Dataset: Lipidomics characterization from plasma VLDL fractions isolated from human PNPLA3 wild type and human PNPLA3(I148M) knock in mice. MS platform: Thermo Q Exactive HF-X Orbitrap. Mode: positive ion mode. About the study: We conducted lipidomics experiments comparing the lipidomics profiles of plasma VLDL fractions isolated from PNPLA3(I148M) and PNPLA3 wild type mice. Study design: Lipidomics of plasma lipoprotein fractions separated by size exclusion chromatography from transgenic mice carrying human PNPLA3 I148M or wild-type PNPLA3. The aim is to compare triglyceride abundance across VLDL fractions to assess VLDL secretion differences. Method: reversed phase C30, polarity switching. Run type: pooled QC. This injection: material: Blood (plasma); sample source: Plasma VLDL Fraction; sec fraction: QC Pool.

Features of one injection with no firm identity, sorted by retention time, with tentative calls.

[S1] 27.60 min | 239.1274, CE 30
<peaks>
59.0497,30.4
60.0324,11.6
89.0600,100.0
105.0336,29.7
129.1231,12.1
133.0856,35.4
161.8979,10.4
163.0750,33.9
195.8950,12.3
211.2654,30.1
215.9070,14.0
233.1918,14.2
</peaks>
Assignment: Ion C13H19O4+, likely [M+H]+ of C13H18O4; structure open. Confidence 0.73. The spectrum may be mixed.
Peak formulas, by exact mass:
  m/z 163.0750 C10H11O2+ (loss of C3H8O2)
  m/z 133.0856 C6H13O3+ (loss of C7H6O)
  m/z 105.0336 C7H5O+ (loss of C6H14O3)
  m/z 89.0600 C4H9O2+ (loss of C9H10O2)
  m/z 59.0497 C3H7O+ (loss of C10H12O3)

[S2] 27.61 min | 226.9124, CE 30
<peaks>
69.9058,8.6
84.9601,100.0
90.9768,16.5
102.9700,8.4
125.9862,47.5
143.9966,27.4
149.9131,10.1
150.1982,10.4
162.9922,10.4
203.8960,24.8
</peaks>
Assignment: Reads as inorganic or metal-containing ion. Confidence 0.80. The spectrum may be mixed.

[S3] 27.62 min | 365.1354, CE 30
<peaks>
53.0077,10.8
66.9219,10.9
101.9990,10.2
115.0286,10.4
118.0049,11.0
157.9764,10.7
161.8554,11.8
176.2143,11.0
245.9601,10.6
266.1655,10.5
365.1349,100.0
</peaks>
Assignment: Ion formula probably C20H22NaO5+. Another ion of the same compound would help confirm this.

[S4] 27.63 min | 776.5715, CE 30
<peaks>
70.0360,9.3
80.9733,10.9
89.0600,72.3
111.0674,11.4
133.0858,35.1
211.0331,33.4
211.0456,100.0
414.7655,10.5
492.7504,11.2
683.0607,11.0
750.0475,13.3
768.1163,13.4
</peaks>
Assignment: Low-mass fragments fit 133.0858 C6H13O3+, 89.0600 C4H9O2+.

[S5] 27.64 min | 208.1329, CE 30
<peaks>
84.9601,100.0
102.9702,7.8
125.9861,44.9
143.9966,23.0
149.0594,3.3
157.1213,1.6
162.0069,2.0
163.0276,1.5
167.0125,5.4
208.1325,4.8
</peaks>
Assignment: Ion formula probably C12H18NO2+. Some main peaks are unassigned, so the spectrum may be mixed. The spectrum may be mixed.

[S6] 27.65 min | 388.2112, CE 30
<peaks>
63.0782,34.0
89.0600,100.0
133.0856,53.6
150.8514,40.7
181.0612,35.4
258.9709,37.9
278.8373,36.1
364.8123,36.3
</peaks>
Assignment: Ion formula probably C22H30NO5+. Some main peaks are unassigned, so the spectrum may be mixed. The spectrum may be mixed.

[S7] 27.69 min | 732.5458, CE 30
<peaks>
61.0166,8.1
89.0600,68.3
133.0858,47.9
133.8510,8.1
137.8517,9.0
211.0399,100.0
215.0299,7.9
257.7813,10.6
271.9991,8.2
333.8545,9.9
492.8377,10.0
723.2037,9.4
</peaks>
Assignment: Ion C36H78NO13+, likely [M+NH4]+ of C36H74O13; structure open. Confidence 0.74.
Peak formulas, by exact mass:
  m/z 211.0399 C13H7O3+
  m/z 133.0858 C6H13O3+
  m/z 89.0600 C4H9O2+
Ranked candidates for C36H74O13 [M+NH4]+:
  CCCCCCCCCCCCOCCOCCOCCOCCOCCOCCOCCOCCOCCOCCOCCOCCO (0.38)
  CCCCCCCOCCOCCOCCOCCOCCOCCOCCOCCOCCOCCOCCOCCOCCCCC (0.04)
  CCCCCCCCOCCOCCOCCOCCOCCOCCOCCOCCOCCOCCOCCOCCOCCCC (0.03)
  CCCCCCOCCOCCOCCOCCOCCOCCOCCOCCOCCOCCOCCOCCOCCCCCC (0.03)
  not listed (0.52)

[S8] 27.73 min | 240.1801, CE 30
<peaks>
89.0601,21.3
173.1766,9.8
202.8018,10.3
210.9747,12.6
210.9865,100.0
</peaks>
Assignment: Low-mass fragments fit 173.1766 C8H21N4+. The spectrum may be mixed.

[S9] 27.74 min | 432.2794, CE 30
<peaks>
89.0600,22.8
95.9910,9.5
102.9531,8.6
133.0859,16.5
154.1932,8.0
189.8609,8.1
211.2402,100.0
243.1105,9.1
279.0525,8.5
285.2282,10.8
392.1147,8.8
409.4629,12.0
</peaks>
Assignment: Low-mass fragments fit 133.0859 C6H13O3+, 89.0600 C4H9O2+.

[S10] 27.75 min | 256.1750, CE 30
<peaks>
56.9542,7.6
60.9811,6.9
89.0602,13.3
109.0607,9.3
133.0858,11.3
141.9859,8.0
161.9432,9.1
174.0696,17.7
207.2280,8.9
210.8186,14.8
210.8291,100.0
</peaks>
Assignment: The ion is C10H26NO6+. Another ion of the same compound would help confirm this. Some main peaks are unassigned, so the spectrum may be mixed. The spectrum may be mixed.

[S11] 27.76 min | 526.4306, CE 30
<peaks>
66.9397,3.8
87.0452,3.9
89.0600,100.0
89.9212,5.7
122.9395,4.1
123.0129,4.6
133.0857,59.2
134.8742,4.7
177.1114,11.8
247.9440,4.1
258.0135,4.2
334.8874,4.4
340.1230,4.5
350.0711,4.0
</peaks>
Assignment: Ion formula probably C27H60NO8+. This spectrum alone may not be enough to confirm it. Confidence 0.79.
Ranked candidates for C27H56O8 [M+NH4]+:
  CCCCCCCCCCCCCOCCOCCOCCOCCOCCOCCOCCO (0.13)
  CC(C)CCCCCCCCCCOCCOCCOCCOCCOCCOCCOCCO (0.10)
  not listed (0.77)

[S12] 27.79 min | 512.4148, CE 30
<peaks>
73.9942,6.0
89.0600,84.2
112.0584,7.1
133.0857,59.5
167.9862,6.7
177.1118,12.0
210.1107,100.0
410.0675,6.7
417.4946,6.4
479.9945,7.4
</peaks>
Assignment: Tentatively Dodecylheptaglycol, CCCCCCCCCCCCOCCOCCOCCOCCOCCOCCOCCO or a related isomer (C26H54O8, [M+NH4]+). Confidence 0.52.
Peak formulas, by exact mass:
  m/z 177.1118 C8H17O4+
  m/z 133.0857 C6H13O3+
  m/z 89.0600 C4H9O2+
Ranked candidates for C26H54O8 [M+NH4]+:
  Dodecylheptaglycol, CCCCCCCCCCCCOCCOCCOCCOCCOCCOCCOCCO (0.52)
  not listed (0.48)

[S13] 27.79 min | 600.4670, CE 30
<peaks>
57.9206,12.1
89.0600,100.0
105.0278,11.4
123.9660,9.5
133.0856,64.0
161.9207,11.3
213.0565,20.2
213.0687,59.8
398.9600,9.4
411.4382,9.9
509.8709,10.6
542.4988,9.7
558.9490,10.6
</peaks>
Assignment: Tentatively Polidocanol, CCCCCCCCCCCCOCCOCCOCCOCCOCCOCCOCCOCCOCCO or a related isomer (C30H62O10, [M+NH4]+). Likely class: Organooxygen compounds. Confidence 0.52.
Peak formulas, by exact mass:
  m/z 133.0856 C6H13O3+
  m/z 89.0600 C4H9O2+
Ranked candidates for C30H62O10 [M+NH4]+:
  Polidocanol, CCCCCCCCCCCCOCCOCCOCCOCCOCCOCCOCCOCCOCCO (0.52)
  CCCCCCOCCOCCOCCOCCOCCOCCOCCOCCOCCOCCCCCC (0.05)
  CCCCCCCOCCOCCOCCOCCOCCOCCOCCOCCOCCOCCCCC (0.04)
  CCCCCCCCCCCCC(O)COCCOCCOCCOCCOCCOCCOCCOCCO (0.04)
  CCCCCCCCOCCOCCOCCOCCOCCOCCOCCOCCOCCOCCCC (0.04)
  not listed (0.31)

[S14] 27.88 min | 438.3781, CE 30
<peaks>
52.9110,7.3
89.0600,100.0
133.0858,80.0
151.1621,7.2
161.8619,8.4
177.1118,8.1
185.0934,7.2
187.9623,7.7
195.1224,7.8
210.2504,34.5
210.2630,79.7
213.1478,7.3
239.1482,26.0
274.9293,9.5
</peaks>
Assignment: Ion formula probably C23H52NO6+. This spectrum alone may not be enough to confirm it. Confidence 0.69.
Peak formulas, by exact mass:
  m/z 213.1478 C12H21O3+
  m/z 195.1224 C8H19O5+
Ranked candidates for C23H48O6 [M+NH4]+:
  2-[2-[2-[2-(2-tridecoxyethoxy)ethoxy]ethoxy]ethoxy]ethanol, CCCCCCCCCCCCCOCCOCCOCCOCCOCCO (0.11)
  CCCCCCCCCCCC(C)OCCOCCOCCOCCOCCO (in silico) (0.07)
  not listed (0.82)

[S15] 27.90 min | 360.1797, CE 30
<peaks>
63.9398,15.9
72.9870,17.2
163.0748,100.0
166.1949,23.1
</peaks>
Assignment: Ion formula probably C20H26NO5+. Confidence 0.64.
Peak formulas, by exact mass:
  m/z 163.0748 C10H11O2+ (loss of C10H15NO3)

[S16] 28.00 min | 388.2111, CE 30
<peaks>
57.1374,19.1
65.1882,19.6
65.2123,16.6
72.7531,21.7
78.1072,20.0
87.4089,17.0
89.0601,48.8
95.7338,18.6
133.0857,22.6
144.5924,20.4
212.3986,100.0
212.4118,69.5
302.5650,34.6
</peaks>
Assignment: Ion formula probably C22H30NO5+. Some main peaks are unassigned, so the spectrum may be mixed. The spectrum may be mixed.

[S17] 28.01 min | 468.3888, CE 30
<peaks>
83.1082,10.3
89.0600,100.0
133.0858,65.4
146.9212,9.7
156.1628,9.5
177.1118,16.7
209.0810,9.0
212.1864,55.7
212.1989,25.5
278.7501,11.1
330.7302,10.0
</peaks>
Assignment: Ion C24H54NO7+, likely [M+NH4]+ of C24H50O7; structure open. Confidence 0.74.
Ranked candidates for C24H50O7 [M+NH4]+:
  Hexaethylene glycol monododecyl ether, CCCCCCCCCCCCOCCOCCOCCOCCOCCOCCO (0.36)
  CCCCCCCCCCOCCOCCOCCOCCOCCOCCOCC (0.06)
  not listed (0.58)

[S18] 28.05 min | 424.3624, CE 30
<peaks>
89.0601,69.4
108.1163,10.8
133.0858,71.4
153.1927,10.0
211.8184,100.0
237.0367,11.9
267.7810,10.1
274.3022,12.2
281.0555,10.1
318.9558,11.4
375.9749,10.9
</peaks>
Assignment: Ion formula probably C22H50NO6+. Some main peaks are unassigned, so the spectrum may be mixed.

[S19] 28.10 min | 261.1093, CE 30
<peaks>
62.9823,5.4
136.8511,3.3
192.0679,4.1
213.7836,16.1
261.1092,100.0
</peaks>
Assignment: Ion formula probably C13H18NaO4+. Another ion of the same compound would help confirm this.

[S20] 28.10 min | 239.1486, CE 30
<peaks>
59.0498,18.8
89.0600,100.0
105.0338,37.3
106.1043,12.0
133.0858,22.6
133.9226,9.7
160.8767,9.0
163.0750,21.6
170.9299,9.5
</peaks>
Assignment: Tentatively pentaethylene glycol, OCCOCCOCCOCCOCCO or a related isomer (C10H22O6, [M+H]+). Confidence 0.60.
Peak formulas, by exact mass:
  m/z 133.0858 C6H13O3+ (loss of C4H10O3)
  m/z 105.0338 C7H5O+ (loss of C3H18O5)
  m/z 89.0600 C4H9O2+ (loss of C6H14O4)
  m/z 59.0498 C3H7O+ (loss of C7H16O5)
Ranked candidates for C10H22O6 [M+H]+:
  pentaethylene glycol, OCCOCCOCCOCCOCCO (0.26)
  not listed (0.74)

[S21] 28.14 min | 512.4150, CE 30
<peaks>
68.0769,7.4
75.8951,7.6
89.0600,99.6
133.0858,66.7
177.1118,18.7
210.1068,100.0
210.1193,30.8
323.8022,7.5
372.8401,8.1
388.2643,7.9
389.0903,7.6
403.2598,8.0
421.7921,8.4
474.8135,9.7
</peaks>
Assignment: Ion C26H58NO8+, likely [M+NH4]+ of C26H54O8; structure open. A better scan would help confirm this. Confidence 0.87.
Peak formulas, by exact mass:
  m/z 177.1118 C8H17O4+
  m/z 133.0858 C6H13O3+
  m/z 89.0600 C4H9O2+
Ranked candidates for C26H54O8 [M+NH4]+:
  Dodecylheptaglycol, CCCCCCCCCCCCOCCOCCOCCOCCOCCOCCOCCO (0.40)
  not listed (0.60)

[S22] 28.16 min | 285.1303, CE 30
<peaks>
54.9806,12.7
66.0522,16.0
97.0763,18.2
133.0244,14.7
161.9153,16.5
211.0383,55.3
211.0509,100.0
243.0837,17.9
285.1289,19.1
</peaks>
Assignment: Neutral losses: C3H6 to 243.0837.

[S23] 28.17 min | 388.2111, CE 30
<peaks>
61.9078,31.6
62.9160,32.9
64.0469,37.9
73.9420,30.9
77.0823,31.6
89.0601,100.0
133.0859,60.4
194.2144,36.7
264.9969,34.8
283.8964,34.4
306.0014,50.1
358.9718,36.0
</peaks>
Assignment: Ion formula probably C22H30NO5+. Some main peaks are unassigned, so the spectrum may be mixed.

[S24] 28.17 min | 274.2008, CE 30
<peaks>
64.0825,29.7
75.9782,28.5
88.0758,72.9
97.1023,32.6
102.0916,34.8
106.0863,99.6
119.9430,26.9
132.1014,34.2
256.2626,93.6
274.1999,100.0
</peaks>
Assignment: Ion formula probably C14H28NO4+. This spectrum alone may not be enough to confirm it. Confidence 0.81. The spectrum may be mixed.
Peak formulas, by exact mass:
  m/z 274.1999 precursor
  m/z 132.1014 C6H14NO2+ (loss of C8H14O2)
  m/z 106.0863 C4H12NO2+ (loss of C10H16O2)
  m/z 102.0916 C5H12NO+ (loss of C9H16O3)
  m/z 88.0758 C4H10NO+ (loss of C10H18O3)
Ranked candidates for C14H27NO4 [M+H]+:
  O=C(O)CCCCCCCCNCCCCC(=O)O (in silico) (0.12)
  not listed (0.88)

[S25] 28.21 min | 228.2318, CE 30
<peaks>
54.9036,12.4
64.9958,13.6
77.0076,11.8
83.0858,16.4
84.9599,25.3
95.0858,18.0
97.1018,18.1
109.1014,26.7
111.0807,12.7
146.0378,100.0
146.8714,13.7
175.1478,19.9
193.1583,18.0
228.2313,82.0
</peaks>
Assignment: Ion formula probably C14H30NO+. Some main peaks are unassigned, so the spectrum may be mixed. The spectrum may be mixed.

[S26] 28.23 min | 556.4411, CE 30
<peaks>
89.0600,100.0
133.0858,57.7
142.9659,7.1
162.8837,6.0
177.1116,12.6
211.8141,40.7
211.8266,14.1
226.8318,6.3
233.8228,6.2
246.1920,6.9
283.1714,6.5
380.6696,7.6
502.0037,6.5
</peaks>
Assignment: Likely Octaethylene glycol monododecyl ether, CCCCCCCCCCCCOCCOCCOCCOCCOCCOCCOCCOCCO or a close isomer (C28H58O9, [M+NH4]+). Likely class: Organooxygen compounds. A better scan would help confirm this. Confidence 0.76.
Peak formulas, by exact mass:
  m/z 177.1116 C8H17O4+
  m/z 133.0858 C6H13O3+
  m/z 89.0600 C4H9O2+
Ranked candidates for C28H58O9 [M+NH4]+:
  Octaethylene glycol monododecyl ether, CCCCCCCCCCCCOCCOCCOCCOCCOCCOCCOCCOCCO (0.76)
  not listed (0.24)

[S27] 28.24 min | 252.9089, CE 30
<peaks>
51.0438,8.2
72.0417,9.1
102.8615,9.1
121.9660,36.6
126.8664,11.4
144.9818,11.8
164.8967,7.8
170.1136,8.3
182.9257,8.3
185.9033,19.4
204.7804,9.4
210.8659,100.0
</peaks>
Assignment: Reads as inorganic or metal-containing ion. Confidence 0.65.

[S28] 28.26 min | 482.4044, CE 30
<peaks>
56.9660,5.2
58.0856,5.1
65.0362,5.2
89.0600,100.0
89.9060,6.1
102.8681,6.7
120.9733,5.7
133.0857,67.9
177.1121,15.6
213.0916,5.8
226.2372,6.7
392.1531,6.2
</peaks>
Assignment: Ion C25H56NO7+, likely [M+NH4]+ of C25H52O7; structure open. Likely class: Organooxygen compounds. Confidence 0.84.
Ranked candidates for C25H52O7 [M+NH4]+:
  CCCCCCCCCCCCCOCCOCCOCCOCCOCCOCCO (0.27)
  CCCCCCCCCCCC(C)OCCOCCOCCOCCOCCOCCO (in silico) (0.08)
  not listed (0.65)

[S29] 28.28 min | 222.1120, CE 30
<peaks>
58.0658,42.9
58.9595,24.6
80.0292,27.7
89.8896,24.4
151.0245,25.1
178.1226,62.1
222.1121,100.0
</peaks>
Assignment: Ion formula probably C12H16NO3+. Confidence 0.65.
Peak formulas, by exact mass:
  m/z 222.1121 precursor
  m/z 178.1226 C11H16NO+ (loss of CO2)
  m/z 58.0658 C3H8N+ (loss of C9H8O3)
